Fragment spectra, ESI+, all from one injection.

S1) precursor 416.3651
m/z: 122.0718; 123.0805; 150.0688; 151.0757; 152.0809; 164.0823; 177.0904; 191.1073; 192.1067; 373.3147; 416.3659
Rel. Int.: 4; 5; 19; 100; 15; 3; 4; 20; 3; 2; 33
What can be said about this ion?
Ranked ion formulas (unconfirmed): C26H46N3O+, score 0.44. Eluted at 10.4 min.

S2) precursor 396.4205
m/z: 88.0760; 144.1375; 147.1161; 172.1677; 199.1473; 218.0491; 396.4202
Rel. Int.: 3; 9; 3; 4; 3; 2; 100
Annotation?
Tentatively N-octadecyloctanamide, CCCCCCCCCCCCCCCCCCNC(=O)CCCCCCC or a related isomer (C26H53NO, [M+H]+). Eluted at 10.4 min.

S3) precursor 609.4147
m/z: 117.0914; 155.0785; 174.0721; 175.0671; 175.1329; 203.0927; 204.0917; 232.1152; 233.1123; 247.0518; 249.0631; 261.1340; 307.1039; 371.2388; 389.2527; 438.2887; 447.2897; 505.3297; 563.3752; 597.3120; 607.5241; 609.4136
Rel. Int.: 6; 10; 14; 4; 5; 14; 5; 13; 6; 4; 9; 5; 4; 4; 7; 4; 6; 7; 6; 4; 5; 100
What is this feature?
Losses from the precursor: C2H6O to 563.3752. Eluted at 10.4 min.

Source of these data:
Species: Homo sapiens
Instrument: maXis
Preparation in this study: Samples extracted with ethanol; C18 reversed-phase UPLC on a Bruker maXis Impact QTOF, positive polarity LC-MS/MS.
Method: C18 RP-UPLC maXis Impact positive mode
Clinical group: healthy late preterm infant
Material: feces
